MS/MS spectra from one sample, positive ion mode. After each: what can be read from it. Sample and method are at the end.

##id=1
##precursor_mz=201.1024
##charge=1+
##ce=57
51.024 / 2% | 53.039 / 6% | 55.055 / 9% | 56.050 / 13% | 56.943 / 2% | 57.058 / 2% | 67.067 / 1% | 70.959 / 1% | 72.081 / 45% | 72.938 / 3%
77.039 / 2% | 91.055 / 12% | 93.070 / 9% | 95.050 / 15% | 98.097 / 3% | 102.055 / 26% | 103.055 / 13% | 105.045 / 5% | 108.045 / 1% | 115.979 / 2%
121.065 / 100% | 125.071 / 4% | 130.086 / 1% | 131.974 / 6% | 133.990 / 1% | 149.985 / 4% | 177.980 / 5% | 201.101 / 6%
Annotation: Tentative composition C12H13N2O+. (p = 0.66) The spectrum may be mixed. Elutes at 80 s.
Fragment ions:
  201.101 = C12H13N2O+ precursor
  121.065 = C8H9O+ (loss of C4H4N2)
  105.045 = C6H5N2+ (loss of C6H8O)
  103.055 = C8H7+ (loss of C4H6N2O)
  95.050 = C6H7O+ (loss of C6H6N2)
  93.070 = C7H9+ (loss of C5H4N2O)
  91.055 = C7H7+ (loss of C5H6N2O)
  56.050 = C3H6N+ (loss of C9H7NO)
  55.055 = C4H7+ (loss of C8H6N2O)
  53.039 = C4H5+ (loss of C8H8N2O)

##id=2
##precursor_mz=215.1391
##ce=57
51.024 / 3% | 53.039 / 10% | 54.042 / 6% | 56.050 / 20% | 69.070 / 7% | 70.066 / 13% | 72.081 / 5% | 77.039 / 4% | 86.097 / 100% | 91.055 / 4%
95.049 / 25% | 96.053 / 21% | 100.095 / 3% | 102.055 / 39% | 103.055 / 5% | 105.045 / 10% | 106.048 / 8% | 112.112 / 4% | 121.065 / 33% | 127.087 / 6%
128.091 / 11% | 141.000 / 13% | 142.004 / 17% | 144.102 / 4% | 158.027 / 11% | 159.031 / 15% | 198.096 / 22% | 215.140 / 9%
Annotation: C10H19N2O3+; most likely C10H18N2O3 as [M+H]+. No structure assigned. (p = 0.76). Elutes at 64 s.
Fragment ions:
  215.140 = C10H19N2O3+ precursor
  144.102 = C7H14NO2+ (loss of C3H5NO)
  127.087 = C6H11N2O+ (loss of C4H8O2)
  121.065 = C8H9O+ (loss of C2H10N2O2)
  105.045 = C6H5N2+ (loss of C4H14O3)
  103.055 = C8H7+ (loss of C2H12N2O3)
  102.055 = C4H8NO2+ (loss of C6H11NO)
  95.049 = C6H7O+ (loss of C4H12N2O2)
  86.097 = C5H12N+ (loss of C5H7NO3)
  72.081 = C4H10N+ (loss of C6H9NO3)
  70.066 = C4H8N+ (loss of C6H11NO3)
  69.070 = C5H9+ (loss of C5H10N2O3)
  56.050 = C3H6N+ (loss of C7H13NO3)
  53.039 = C4H5+ (loss of C6H14N2O3)

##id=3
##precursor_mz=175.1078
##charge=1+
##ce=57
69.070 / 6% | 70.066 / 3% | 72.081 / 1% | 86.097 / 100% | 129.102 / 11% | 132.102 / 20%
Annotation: Tentatively 2-(carbamoylamino)-3-methylpentanoic acid, CCC(C)C(NC(N)=O)C(=O)O or a related isomer (C7H14N2O3, [M+H]+). Likely class: Carboxylic acids and derivatives. (p = 0.51). Elutes at 62 s.
Structure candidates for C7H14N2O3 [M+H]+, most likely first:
  2-(carbamoylamino)-3-methylpentanoic acid, CCC(C)C(NC(N)=O)C(=O)O (0.40)
  CC(C)CC(NC(N)=O)C(=O)O (0.04)
  not listed (0.56)
Fragment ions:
  132.102 = C6H14NO2+ (loss of HNCO)
  129.102 = C6H13N2O+ (loss of CH2O2)
  86.097 = C5H12N+ (loss of C2H3NO3)
  69.070 = C5H9+ (loss of C2H6N2O3)

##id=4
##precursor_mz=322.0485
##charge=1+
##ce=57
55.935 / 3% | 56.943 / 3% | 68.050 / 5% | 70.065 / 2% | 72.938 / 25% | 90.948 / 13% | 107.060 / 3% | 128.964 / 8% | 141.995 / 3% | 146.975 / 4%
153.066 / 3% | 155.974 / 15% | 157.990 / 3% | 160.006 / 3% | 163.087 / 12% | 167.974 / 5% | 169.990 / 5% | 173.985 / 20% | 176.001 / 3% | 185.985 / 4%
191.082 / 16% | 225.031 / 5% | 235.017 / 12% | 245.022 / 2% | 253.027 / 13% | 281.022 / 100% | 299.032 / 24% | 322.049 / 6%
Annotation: Likely iron adduct ion: FeC12H16N3O4+. (p = 0.83). Elutes at 64 s.

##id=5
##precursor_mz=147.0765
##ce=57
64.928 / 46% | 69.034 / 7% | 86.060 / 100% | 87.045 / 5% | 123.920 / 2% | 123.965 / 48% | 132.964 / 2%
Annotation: Tentatively 4-Ureido-butyric acid, NC(=O)NCCCC(=O)O (C5H10N2O3, [M+H]+). (p = 0.50). Elutes at 74 s.
Structure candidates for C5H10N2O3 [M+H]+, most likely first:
  4-Ureido-butyric acid, NC(=O)NCCCC(=O)O (0.50)
  not listed (0.50)
Fragment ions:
  87.045 = C4H7O2+ (loss of CH4N2O)
  86.060 = C4H8NO+ (loss of CH3NO2)
  69.034 = C4H5O+ (loss of CH6N2O2)

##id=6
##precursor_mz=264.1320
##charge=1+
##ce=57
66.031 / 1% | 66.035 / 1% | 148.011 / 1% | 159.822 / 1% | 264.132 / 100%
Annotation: Tentatively CC(C)CC1NC(=O)C(CCC(N)=O)NC1=O or a related isomer (C11H19N3O3, [M+Na]+). Likely class: Carboxylic acids and derivatives. This ion alone may not settle the call. (p = 0.59). Elutes at 61 s.
Fragment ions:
  264.132 = C11H19N3NaO3+ precursor
  66.035 = C4H4N+ (loss of C7H15N2NaO3)
  66.031 = C2H5NNa+ (loss of C9H14N2O3)

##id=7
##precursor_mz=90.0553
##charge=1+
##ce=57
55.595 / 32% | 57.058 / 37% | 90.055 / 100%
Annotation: Tentative composition C3H8NO2+. A better scan would help confirm this. Elutes at 78 s.

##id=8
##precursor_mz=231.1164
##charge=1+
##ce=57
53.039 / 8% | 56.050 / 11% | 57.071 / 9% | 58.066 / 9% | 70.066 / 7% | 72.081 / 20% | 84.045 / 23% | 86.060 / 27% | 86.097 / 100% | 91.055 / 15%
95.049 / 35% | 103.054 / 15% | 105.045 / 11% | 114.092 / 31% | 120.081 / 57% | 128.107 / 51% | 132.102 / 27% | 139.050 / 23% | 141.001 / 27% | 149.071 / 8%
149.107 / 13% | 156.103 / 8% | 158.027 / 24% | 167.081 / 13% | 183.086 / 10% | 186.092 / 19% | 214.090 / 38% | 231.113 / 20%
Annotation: Tentative composition C10H19N2O2S+. (p = 0.89). Elutes at 80 s.
Fragment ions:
  214.090 = C10H16NO2S+ (loss of NH3)
  158.027 = C6H8NO2S+ (loss of C4H11N)
  156.103 = C8H14NO2+ (loss of C2H5NS)
  149.107 = C9H13N2+ (loss of CH6O2S)
  149.071 = C8H9N2O+ (loss of C2H10OS)
  139.050 = C6H7N2O2+ (loss of C4H12S)
  132.102 = C6H14NO2+ (loss of C4H5NS)
  128.107 = C7H14NO+ (loss of C3H5NOS)
  120.081 = C8H10N+ (loss of C2H9NO2S)
  114.092 = C6H12NO+ (loss of C4H7NOS)
  105.045 = C6H5N2+ (loss of C4H14O2S)
  103.054 = C8H7+ (loss of C2H12N2O2S)
  95.049 = C6H7O+ (loss of C4H12N2OS)
  91.055 = C7H7+ (loss of C3H12N2O2S)
  86.097 = C5H12N+ (loss of C5H7NO2S)
  86.060 = C4H8NO+ (loss of C6H11NOS)
  84.045 = C4H6NO+ (loss of C6H13NOS)
  72.081 = C4H10N+ (loss of C6H9NO2S)
  70.066 = C4H8N+ (loss of C6H11NO2S)
  58.066 = C3H8N+ (loss of C7H11NO2S)
  57.071 = C4H9+ (loss of C6H10N2O2S)
  56.050 = C3H6N+ (loss of C7H13NO2S)
  53.039 = C4H5+ (loss of C6H14N2O2S)

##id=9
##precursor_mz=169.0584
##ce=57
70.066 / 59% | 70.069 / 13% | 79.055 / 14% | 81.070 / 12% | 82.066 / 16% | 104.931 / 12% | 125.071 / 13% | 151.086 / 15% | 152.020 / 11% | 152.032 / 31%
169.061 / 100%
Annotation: C5H10N2NaO3+; most likely C5H10N2O3 as [M+Na]+. No structure assigned. Likely class: Carboxylic acids and derivatives. A better scan would help confirm this. (p = 0.91). Elutes at 77 s.
Structure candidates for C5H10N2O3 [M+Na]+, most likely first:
  Glutamine, NC(=O)CCC(N)C(=O)O (0.34)
  4-Ureido-butyric acid, NC(=O)NCCCC(=O)O (0.05)
  not listed (0.61)
Fragment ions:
  152.032 = C5H7NNaO3+ (loss of NH3)
  82.066 = C5H8N+ (loss of H2NNaO3)
  70.066 = C4H8N+ (loss of CH2NNaO3)

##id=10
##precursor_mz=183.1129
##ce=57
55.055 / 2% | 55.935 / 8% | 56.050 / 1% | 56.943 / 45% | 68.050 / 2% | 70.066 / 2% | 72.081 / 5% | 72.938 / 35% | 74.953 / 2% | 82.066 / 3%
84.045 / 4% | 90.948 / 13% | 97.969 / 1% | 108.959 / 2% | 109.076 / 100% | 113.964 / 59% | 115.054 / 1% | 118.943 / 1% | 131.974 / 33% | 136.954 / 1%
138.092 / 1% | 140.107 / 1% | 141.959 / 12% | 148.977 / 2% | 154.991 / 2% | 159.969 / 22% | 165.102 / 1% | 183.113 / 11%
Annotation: Reads as inorganic or metal-containing ion. A better scan would help confirm this. (p = 0.78) The spectrum may be mixed. Elutes at 75 s.

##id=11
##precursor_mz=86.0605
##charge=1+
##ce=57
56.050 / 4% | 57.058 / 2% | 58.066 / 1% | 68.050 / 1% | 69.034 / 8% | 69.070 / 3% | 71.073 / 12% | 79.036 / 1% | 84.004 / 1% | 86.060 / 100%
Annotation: Tentative composition C4H8NO+. Elutes at 79 s.

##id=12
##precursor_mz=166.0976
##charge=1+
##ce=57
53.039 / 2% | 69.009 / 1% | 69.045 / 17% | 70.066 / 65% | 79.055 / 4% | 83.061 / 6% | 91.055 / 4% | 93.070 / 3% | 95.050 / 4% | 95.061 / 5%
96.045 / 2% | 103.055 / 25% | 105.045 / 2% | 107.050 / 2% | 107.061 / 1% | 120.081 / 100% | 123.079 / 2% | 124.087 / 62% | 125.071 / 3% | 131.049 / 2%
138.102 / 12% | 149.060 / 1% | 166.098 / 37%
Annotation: Composition C8H12N3O+; not identified further. (p = 0.93). Elutes at 70 s.
Fragment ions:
  166.098 = C8H12N3O+ precursor
  138.102 = C7H12N3+ (loss of CO)
  124.087 = C6H10N3+ (loss of C2H2O)
  95.061 = C5H7N2+ (loss of C3H5NO)
  95.050 = C6H7O+ (loss of C2H5N3)
  91.055 = C7H7+ (loss of CH5N3O)
  83.061 = C4H7N2+ (loss of C4H5NO)
  79.055 = C6H7+ (loss of C2H5N3O)
  70.066 = C4H8N+ (loss of C4H4N2O)
  69.045 = C3H5N2+ (loss of C5H7NO)

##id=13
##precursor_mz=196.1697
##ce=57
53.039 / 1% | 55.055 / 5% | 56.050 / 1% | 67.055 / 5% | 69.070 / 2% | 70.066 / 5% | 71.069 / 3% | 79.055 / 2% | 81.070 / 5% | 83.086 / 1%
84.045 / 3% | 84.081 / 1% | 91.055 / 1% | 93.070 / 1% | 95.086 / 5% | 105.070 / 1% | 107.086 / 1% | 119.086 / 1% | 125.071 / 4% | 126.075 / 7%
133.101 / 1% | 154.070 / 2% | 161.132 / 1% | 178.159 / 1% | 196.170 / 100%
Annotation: Composition C12H22NO+; not identified further. (p = 1.00). Elutes at 71 s.
Fragment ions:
  196.170 = C12H22NO+ precursor
  178.159 = C12H20N+ (loss of H2O)
  161.132 = C12H17+ (loss of H2O + NH3)
  133.101 = C10H13+ (loss of C2H9NO)
  119.086 = C9H11+ (loss of C3H11NO)
  107.086 = C8H11+ (loss of C4H11NO)
  105.070 = C8H9+ (loss of C4H13NO)
  95.086 = C7H11+ (loss of C5H11NO)
  93.070 = C7H9+ (loss of C5H13NO)
  91.055 = C7H7+ (loss of C5H15NO)
  84.081 = C5H10N+ (loss of C7H12O)
  84.045 = C4H6NO+ (loss of C8H16)
  83.086 = C6H11+ (loss of C6H11NO)
  81.070 = C6H9+ (loss of C6H13NO)
  79.055 = C6H7+ (loss of C6H15NO)
  70.066 = C4H8N+ (loss of C8H14O)
  69.070 = C5H9+ (loss of C7H13NO)
  67.055 = C5H7+ (loss of C7H15NO)
  56.050 = C3H6N+ (loss of C9H16O)
  55.055 = C4H7+ (loss of C8H15NO)
  53.039 = C4H5+ (loss of C8H17NO)

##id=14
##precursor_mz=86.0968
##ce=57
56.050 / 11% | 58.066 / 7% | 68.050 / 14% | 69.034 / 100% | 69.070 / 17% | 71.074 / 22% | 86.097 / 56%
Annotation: Tentative composition C5H12N+. The spectrum may be mixed. Elutes at 77 s.

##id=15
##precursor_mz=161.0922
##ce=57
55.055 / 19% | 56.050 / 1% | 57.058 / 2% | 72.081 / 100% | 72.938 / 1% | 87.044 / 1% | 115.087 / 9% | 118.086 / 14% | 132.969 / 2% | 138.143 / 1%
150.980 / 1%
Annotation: Likely N-carbamoyl-valine, CC(C)C(NC(N)=O)C(=O)O (C6H12N2O3, [M+H]+). Likely class: Carboxylic acids and derivatives. (p = 0.80). Elutes at 81 s.
Structure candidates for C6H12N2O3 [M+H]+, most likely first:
  N-carbamoyl-valine, CC(C)C(NC(N)=O)C(=O)O (0.80)
  not listed (0.20)
Fragment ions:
  118.086 = C5H12NO2+ (loss of HNCO)
  115.087 = C5H11N2O+ (loss of CH2O2)
  72.081 = C4H10N+ valine immonium
  55.055 = C4H7+ (loss of C2H6N2O3)

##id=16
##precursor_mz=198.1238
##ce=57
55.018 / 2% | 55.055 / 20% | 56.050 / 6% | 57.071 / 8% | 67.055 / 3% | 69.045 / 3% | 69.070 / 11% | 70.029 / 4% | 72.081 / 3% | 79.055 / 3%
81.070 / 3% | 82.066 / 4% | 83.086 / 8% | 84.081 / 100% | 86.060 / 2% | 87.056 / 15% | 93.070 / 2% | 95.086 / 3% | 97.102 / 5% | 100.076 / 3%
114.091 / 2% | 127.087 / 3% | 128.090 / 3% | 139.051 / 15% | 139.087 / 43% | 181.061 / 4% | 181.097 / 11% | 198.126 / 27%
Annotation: Tentative composition C9H16N3O2+. (p = 0.77) The spectrum may be mixed. Elutes at 65 s.
Fragment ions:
  198.126 = C9H16N3O2+ precursor
  181.097 = C9H13N2O2+ (loss of NH3)
  139.087 = C7H11N2O+ (loss of C2H5NO)
  139.051 = C6H7N2O2+ (loss of C3H9N)
  97.102 = C7H13+ (loss of C2H3N3O2)
  87.056 = C3H7N2O+ (loss of C6H9NO)
  84.081 = C5H10N+ (loss of C4H6N2O2)
  83.086 = C6H11+ (loss of C3H5N3O2)
  82.066 = C5H8N+ (loss of C4H8N2O2)
  69.070 = C5H9+ (loss of C4H7N3O2)
  57.071 = C4H9+ (loss of C5H7N3O2)
  56.050 = C3H6N+ (loss of C6H10N2O2)
  55.055 = C4H7+ (loss of C5H9N3O2)

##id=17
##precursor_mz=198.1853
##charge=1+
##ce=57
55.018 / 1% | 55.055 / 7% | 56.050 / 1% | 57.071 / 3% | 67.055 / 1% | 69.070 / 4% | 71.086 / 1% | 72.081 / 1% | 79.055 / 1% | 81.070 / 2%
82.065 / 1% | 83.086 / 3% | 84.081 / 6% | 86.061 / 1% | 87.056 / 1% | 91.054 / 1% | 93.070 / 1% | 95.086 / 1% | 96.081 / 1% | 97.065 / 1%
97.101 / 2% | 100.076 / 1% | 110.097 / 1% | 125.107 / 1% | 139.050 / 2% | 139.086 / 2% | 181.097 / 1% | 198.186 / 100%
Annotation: Tentatively Azacyclotridecan-2-one, O=C1CCCCCCCCCCCN1 (C12H23NO, [M+H]+). (p = 0.63). Elutes at 71 s.
Structure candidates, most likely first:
  Azacyclotridecan-2-one, O=C1CCCCCCCCCCCN1 as [M+H]+ (0.63)
  5-aminododecanoic acid, CCCCCCCC(N)CCCC(=O)O as [M+H-H2O]+ (0.03)
  not listed (0.34)
Fragment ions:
  198.186 = C12H24NO+ precursor
  110.097 = C7H12N+ (loss of C5H12O)
  100.076 = C5H10NO+ (loss of C7H14)
  97.101 = C7H13+ (loss of C5H11NO)
  97.065 = C6H9O+ (loss of C6H15N)
  96.081 = C6H10N+ (loss of C6H14O)
  95.086 = C7H11+ (loss of C5H13NO)
  93.070 = C7H9+ (loss of C5H15NO)
  91.054 = C7H7+ (loss of C5H17NO)
  86.061 = C4H8NO+ (loss of C8H16)
  84.081 = C5H10N+ (loss of C7H14O)
  83.086 = C6H11+ (loss of C6H13NO)
  82.065 = C5H8N+ (loss of C7H16O)
  81.070 = C6H9+ (loss of C6H15NO)
  79.055 = C6H7+ (loss of C6H17NO)
  72.081 = C4H10N+ (loss of C8H14O)
  71.086 = C5H11+ (loss of C7H13NO)
  69.070 = C5H9+ (loss of C7H15NO)
  67.055 = C5H7+ (loss of C7H17NO)
  57.071 = C4H9+ (loss of C8H15NO)
  56.050 = C3H6N+ (loss of C9H18O)
  55.055 = C4H7+ (loss of C8H17NO)
  55.018 = C3H3O+ (loss of C9H21N)

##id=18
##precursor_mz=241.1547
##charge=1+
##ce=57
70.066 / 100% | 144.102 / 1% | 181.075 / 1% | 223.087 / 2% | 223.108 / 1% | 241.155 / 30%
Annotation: C12H21N2O3+; most likely C12H20N2O3 as [M+H]+. No structure assigned. Likely class: Carboxylic acids and derivatives. (p = 0.74). Elutes at 79 s.
Structure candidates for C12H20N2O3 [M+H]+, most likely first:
  O=C(NC1(C(=O)O)CCCCC1)C1CCCN1 (0.41)
  not listed (0.59)
Fragment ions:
  241.155 = C12H21N2O3+ precursor
  70.066 = C4H8N+ (loss of C8H13NO3)

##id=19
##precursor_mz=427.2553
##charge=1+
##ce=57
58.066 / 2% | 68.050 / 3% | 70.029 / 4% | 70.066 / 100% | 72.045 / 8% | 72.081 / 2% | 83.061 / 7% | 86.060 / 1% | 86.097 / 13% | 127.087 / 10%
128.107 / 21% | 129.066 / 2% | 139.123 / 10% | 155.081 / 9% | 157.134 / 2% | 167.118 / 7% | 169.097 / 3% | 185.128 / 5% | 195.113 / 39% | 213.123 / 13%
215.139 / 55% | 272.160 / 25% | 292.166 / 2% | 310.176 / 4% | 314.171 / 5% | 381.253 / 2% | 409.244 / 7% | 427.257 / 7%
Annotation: C20H35N4O6+; most likely C20H34N4O6 as [M+H]+. No structure assigned. Likely class: Polypeptides. (p = 0.89). Elutes at 64 s.
Structure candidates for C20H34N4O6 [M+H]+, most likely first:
  CC(=O)NC(CC(C)C)C(=O)NCC(=O)N1CCCC1C(=O)NC(C(=O)O)C(C)C (in silico) (0.12)
  not listed (0.88)
Fragment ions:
  427.257 = C20H35N4O6+ precursor
  314.171 = C14H24N3O5+ (loss of C6H11NO)
  272.160 = C12H22N3O4+ (loss of C8H13NO2)
  215.139 = C10H19N2O3+
  213.123 = C10H17N2O3+
  195.113 = C10H15N2O2+
  185.128 = C9H17N2O2+
  167.118 = C9H15N2O+
  155.081 = C7H11N2O2+
  139.123 = C8H15N2+
  128.107 = C7H14NO+
  127.087 = C6H11N2O+
  86.097 = C5H12N+
  83.061 = C4H7N2+
  72.045 = C3H6NO+
  70.066 = C4H8N+

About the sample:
Acquired on: Thermo Q Exactive HF hybrid Orbitrap
Dose: 20 µM
Medium: Brain Heart Infusion
Run type: medium control
Material: bacterial growth medium
This injection: factor: Azithromycin; sample source: bacterial growth media
Dataset: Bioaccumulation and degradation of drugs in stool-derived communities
